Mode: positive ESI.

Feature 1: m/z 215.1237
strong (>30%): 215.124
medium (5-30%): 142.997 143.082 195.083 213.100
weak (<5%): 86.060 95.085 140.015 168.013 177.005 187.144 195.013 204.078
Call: Best ion formula, uncertain: C9H20NaO4+. This ion alone may not settle the call. Observed at 1.6 min.

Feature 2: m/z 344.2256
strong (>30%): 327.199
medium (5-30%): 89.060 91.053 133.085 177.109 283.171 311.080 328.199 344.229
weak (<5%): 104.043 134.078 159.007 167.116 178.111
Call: [M+NH4]+ of C14H30O8, probably heptaethylene glycol, OCCOCCOCCOCCOCCOCCOCCO. Likely class: Organooxygen compounds. A better scan would help confirm this. Observed at 1.6 min.
Peak assignments: 344.229 = C14H34NO8+ precursor; 327.199 = C14H31O8+ (NH3 lost); 133.085 = C6H13O3+ from *CCOCCOCCO; 91.053 = C7H7+; 89.060 = C4H9O2+ from *CCOCCO
Possible structures for C14H30O8 [M+NH4]+ (probability): heptaethylene glycol, OCCOCCOCCOCCOCCOCCOCCO 0.89; none of these 0.11

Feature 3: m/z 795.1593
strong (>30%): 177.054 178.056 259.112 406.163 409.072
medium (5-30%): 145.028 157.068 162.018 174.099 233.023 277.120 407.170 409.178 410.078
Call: [2M+Na]+ of C16H18O11, probably O-Feruloylgalactaric acid, COc1cc(C=CC(=O)OC(C(=O)O)C(O)C(O)C(O)C(=O)O)ccc1O. This ion alone may not settle the call. Observed at 1.7 min.
Peak assignments: 407.170 = C21H27O8+; 177.054 = C10H9O3+ feruloyl acylium; 145.028 = C9H5O2+

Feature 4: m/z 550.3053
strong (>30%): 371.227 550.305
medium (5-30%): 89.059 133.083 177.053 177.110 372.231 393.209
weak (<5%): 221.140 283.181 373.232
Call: Best ion formula, uncertain: C29H44NO9+. This spectrum alone may not be enough to confirm it. Observed at 1.7 min.
Peak assignments: 550.305 = C29H44NO9+ precursor; 393.209 = C18H33O9+; 371.227 = C16H35O9+; 177.110 = C8H17O4+; 177.053 = C10H9O3+; 89.059 = C4H9O2+

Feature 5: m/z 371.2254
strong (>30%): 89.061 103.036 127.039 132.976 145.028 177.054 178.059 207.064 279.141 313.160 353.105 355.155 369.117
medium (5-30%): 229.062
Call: Best ion formula, uncertain: C16H35O9+. A better scan would help confirm this. Much of the strong signal is not assigned to this ion. Observed at 1.7 min.

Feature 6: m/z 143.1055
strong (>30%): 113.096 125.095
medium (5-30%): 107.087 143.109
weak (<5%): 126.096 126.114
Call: Ion C8H15O2+, likely [M+H]+ of C8H14O2; structure open. A better scan would help confirm this. Observed at 1.7 min.
Peak assignments: 125.095 = C8H13O+ (H2O lost); 113.096 = C7H13O+ (CH2O lost)
Possible structures for C8H14O2 [M+H]+ (probability): gamma-Octanolactone, CCCCC1CCC(=O)O1 0.28; 2,5-dimethyl-4-oxohexanal, CC(C=O)CC(=O)C(C)C 0.04; 2-ethyl-2-methyloxan-3-one, CCC1(C)OCCCC1=O 0.03; none of these 0.65

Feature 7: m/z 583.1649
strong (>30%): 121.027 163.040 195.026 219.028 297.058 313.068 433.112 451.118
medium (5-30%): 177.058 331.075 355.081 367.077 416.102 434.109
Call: Best ion formula, uncertain: C26H31O15+. Observed at 1.8 min.
Peak assignments: 451.118 = C21H23O11+; 433.112 = C21H21O10+; 355.081 = C19H15O7+; 313.068 = C17H13O6+; 297.058 = C13H13O8+; 219.028 = C11H7O5+; 195.026 = C9H7O5+; 163.040 = C9H7O3+; 121.027 = C7H5O2+

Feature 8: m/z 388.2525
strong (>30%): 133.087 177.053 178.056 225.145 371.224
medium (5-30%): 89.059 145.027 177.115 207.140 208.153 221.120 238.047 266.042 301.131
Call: Best ion formula, uncertain: C16H38NO9+. Observed at 1.8 min.
Peak assignments: 371.224 = C16H35O9+ (NH3 lost); 208.153 = C9H22NO4+; 177.053 = C10H9O3+; 145.027 = C9H5O2+; 133.087 = C6H13O3+; 89.059 = C4H9O2+

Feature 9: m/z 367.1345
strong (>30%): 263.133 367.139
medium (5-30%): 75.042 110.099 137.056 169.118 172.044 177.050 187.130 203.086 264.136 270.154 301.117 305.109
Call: Unassigned. Observed at 1.8 min.

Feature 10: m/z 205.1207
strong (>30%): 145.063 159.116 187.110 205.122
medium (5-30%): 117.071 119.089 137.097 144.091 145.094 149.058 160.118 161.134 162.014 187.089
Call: Best ion formula, uncertain: C13H17O2+. Observed at 1.8 min.
Peak assignments: 205.122 = C13H17O2+ precursor; 187.110 = C13H15O+ (H2O lost); 159.116 = C12H15+ (CH2O2 lost); 149.058 = C9H9O2+ (C4H8 lost); 145.063 = C10H9O+ (C3H8O lost); 137.097 = C9H13O+ (C4H4O lost); 117.071 = C9H9+ (C4H8O2 lost)

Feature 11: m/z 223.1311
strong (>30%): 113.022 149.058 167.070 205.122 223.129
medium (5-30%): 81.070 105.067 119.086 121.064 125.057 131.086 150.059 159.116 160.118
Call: Candidate ion formulas, none certain: C13H19O3+, score 0.80. Assuming C13H19O3+: fragments: 205.122 C13H17O2+, 167.070 C9H11O3+, 159.116 C12H15+, 149.058 C9H9O2+, 131.086 C10H11+, 121.064 C8H9O+, 119.086 C9H11+, 113.022 C5H5O3+, 81.070 C6H9+. Observed at 1.9 min.

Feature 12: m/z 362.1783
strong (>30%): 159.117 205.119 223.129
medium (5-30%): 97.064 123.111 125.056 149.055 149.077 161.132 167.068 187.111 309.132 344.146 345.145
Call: The ion is C16H28NO8+. A better scan would help confirm this. Much of the strong signal is not assigned to this ion. Observed at 1.9 min.

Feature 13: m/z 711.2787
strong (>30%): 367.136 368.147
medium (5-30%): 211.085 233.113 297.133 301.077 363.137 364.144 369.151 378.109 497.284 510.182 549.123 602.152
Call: The ion is C32H48NaO16+. A better scan would help confirm this. Observed at 1.9 min.
Peak assignments: 301.077 = C9H17O11+; 297.133 = C15H21O6+; 233.113 = C12H18NaO3+

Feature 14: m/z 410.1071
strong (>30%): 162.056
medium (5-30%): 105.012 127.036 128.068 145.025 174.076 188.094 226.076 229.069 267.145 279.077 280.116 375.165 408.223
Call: Ion C18H20NO10+, likely [M+H]+ of C18H19NO10; structure open. A better scan would help confirm this. Observed at 1.9 min.
Peak assignments: 280.116 = C14H18NO5+; 229.069 = C10H13O6+; 174.076 = C7H12NO4+; 162.056 = C9H8NO2+

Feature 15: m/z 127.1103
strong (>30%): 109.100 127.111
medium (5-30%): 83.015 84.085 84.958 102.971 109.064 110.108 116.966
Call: Ion C8H15O+, likely [M+H]+ of C8H14O; structure open. Observed at 1.9 min.
Peak assignments: 127.111 = C8H15O+ precursor; 109.100 = C8H13+ (H2O lost)
Possible structures for C8H14O [M+H]+ (probability): 2-ethenyl-2-methylcyclopentan-1-ol, C=CC1(C)CCCC1O 0.04; 2,4,4-trimethylcyclopentan-1-one, CC1CC(C)(C)CC1=O 0.04; 2-methyl-6-methylidenecyclohexan-1-ol, C=C1CCCC(C)C1O 0.04; 5-methyl-2-methylidenecyclohexan-1-ol, C=C1CCC(C)CC1O 0.04; none of these 0.84

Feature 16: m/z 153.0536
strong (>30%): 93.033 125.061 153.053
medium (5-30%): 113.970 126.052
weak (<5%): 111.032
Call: Ion C8H9O3+, likely [M+H]+ of C8H8O3; structure open. Observed at 1.9 min.
Peak assignments: 153.053 = C8H9O3+ precursor; 125.061 = C7H9O2+ (CO lost); 93.033 = C6H5O+ (C2H4O2 lost)

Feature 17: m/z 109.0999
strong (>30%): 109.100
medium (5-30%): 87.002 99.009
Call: The ion is C8H13+. A better scan would help confirm this. Observed at 2.0 min.

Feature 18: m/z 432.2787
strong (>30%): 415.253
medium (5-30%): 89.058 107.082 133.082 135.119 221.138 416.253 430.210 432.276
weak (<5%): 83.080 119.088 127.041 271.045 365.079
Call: [M+NH4]+ of C18H38O10, probably Nonaethylene glycol, OCCOCCOCCOCCOCCOCCOCCOCCOCCO. A better scan would help confirm this. Observed at 2.0 min.
Peak assignments: 432.276 = C18H42NO10+ precursor; 415.253 = C18H39O10+ (NH3 lost); 221.138 = C10H21O5+ from *CCOCCOCCOCCOCCO; 89.058 = C4H9O2+ from *CCOCCO
Possible structures for C18H38O10 [M+NH4]+ (probability): Nonaethylene glycol, OCCOCCOCCOCCOCCOCCOCCOCCOCCO 0.81; none of these 0.19

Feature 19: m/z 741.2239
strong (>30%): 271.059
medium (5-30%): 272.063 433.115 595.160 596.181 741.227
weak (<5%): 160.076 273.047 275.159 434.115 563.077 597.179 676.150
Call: Ion C33H41O19+, likely [M+H]+ of C33H40O19; structure open. Observed at 2.0 min.
Peak assignments: 741.227 = C33H41O19+ precursor; 597.179 = C27H33O15+; 595.160 = C27H31O15+; 271.059 = C15H11O5+

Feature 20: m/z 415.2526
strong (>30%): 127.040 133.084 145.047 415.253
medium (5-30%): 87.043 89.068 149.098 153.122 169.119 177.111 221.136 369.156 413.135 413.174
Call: Best ion formula, uncertain: C18H39O10+. A better scan would help confirm this. Observed at 2.0 min.

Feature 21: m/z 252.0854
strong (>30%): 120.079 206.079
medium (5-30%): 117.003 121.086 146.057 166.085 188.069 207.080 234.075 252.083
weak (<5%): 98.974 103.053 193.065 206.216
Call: Tentatively n-carboxyacetyl-d-phenylalanine, O=C(O)CC(=O)NC(Cc1ccccc1)C(=O)O (C12H13NO5, [M+H]+). Observed at 2.0 min.
Peak assignments: 252.083 = C12H14NO5+ precursor; 234.075 = C12H12NO4+ (H2O lost); 206.079 = C11H12NO3+ (CH2O2 lost); 188.069 = C11H10NO2+ (CH2O2 + H2O lost); 166.085 = C9H12NO2+ (C3H2O3 lost); 120.079 = C8H10N+; 103.053 = C8H7+
Possible structures for C12H13NO5 [M+H]+ (probability): n-carboxyacetyl-d-phenylalanine, O=C(O)CC(=O)NC(Cc1ccccc1)C(=O)O 0.66; none of these 0.34

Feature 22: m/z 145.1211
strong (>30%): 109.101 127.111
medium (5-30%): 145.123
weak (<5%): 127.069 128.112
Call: Ion C8H17O2+, likely [M+H]+ of C8H16O2; structure open. Observed at 2.0 min.
Peak assignments: 145.123 = C8H17O2+ precursor; 127.111 = C8H15O+ (H2O lost); 109.101 = C8H13+ (2 H2O lost)
Possible structures for C8H16O2 [M+H]+ (probability): Tetrahydro-2,5-dimethyl-2H-pyranmethanol, CC1CCC(C)(CO)OC1 0.13; none of these 0.87

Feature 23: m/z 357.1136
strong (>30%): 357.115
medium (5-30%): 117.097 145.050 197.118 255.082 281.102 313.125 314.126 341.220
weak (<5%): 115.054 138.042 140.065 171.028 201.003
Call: Ion C14H22NaO9+, likely [M+Na]+ of C14H22O9; structure open. This ion alone may not settle the call. Observed at 2.0 min.
Peak assignments: 357.115 = C14H22NaO9+ precursor; 313.125 = C13H22NaO7+ (CO2 lost); 281.102 = C14H17O6+ (H5NaO3 lost); 255.082 = C10H16NaO6+; 201.003 = C7H5O7+; 197.118 = C11H17O3+; 171.028 = C7H7O5+; 145.050 = C6H9O4+; 115.054 = C9H7+

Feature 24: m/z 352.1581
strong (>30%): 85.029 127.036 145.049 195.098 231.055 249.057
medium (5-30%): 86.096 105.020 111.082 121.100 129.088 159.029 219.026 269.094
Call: The ion is C14H26NO9+. A better scan would help confirm this. Observed at 2.0 min.
Peak assignments: 249.057 = C9H13O8+; 159.029 = C6H7O5+; 145.049 = C6H9O4+; 121.100 = C9H13+; 85.029 = C4H5O2+

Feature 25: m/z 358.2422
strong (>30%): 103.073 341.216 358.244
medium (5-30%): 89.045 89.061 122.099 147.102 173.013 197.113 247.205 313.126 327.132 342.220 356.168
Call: Ion C15H36NO8+, likely [M+NH4]+ of C15H32O8; structure open. Likely class: Organooxygen compounds. A better scan would help confirm this. Observed at 2.0 min.
Peak assignments: 358.244 = C15H36NO8+ precursor; 341.216 = C15H33O8+ (NH3 lost); 147.102 = C7H15O3+
Possible structures for C15H32O8 [M+NH4]+ (probability): COCCOCCOCCOCCOCCOCCOCCO 0.40; OCCCOCCOCCOCCOCCOCCOCCO 0.22; CC(O)COCCOCCOCCOCCOCCOCCO 0.03; none of these 0.35

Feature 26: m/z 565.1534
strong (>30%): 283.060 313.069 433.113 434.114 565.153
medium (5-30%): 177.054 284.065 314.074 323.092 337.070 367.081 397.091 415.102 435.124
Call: [M+H]+ of C26H28O14; a weak lead is O=c1cc(-c2ccc(O)cc2)oc2c(C3OC(CO)C(O)C(O)C3OC3OC(CO)C(O)C3O)c(O)cc(O)c12 or something close to it. Likely class: Flavonoids. Observed at 2.1 min.
Peak assignments: 565.153 = C26H29O14+ precursor; 435.124 = C21H23O10+; 433.113 = C21H21O10+; 415.102 = C21H19O9+; 397.091 = C21H17O8+; 367.081 = C20H15O7+; 337.070 = C19H13O6+; 323.092 = C19H15O5+; 313.069 = C17H13O6+; 283.060 = C16H11O5+; 177.054 = C10H9O3+
Possible structures for C26H28O14 [M+H]+ (probability): Isovitexin 2''-O-arabinoside, O=c1cc(-c2ccc(O)cc2)oc2cc(O)c(C3OC(CO)C(O)C(O)C3OC3OCC(O)C(O)C3O)c(O)c12 0.10; O=c1cc(-c2ccc(O)cc2)oc2c(C3OC(CO)C(O)C(O)C3OC3OCC(O)C(O)C3O)c(O)cc(O)c12 0.06; O=c1cc(-c2ccc(O)cc2)oc2c(C3OC(CO)C(O)C(O)C3OC3OC(CO)C(O)C3O)c(O)cc(O)c12 0.04; none of these 0.80

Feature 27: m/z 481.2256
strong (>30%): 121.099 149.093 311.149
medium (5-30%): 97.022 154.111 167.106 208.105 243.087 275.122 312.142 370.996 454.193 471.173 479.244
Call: The ion is C21H37O12+. A better scan would help confirm this. Observed at 2.1 min.

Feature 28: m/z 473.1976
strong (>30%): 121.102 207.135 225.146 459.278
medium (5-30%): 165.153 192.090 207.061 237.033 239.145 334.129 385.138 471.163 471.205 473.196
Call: Best ion formula, uncertain: C22H33O11+. A better scan would help confirm this. Much of the strong signal is not assigned to this ion. Observed at 2.1 min.

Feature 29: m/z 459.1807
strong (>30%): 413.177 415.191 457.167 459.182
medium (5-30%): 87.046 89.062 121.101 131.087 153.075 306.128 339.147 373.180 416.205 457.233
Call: Neutral losses: CO2 to 415.191, CH2O2 to 413.177, C3H2O3 to 373.180. Observed at 2.1 min.

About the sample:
Organism or sample type: Citrus sinensis
MS platform: maXis 4G
Extract: ethanol (100%)
Material: leaf
Data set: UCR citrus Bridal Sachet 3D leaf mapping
Tags: citrus, orange, HLB, greening, leaf
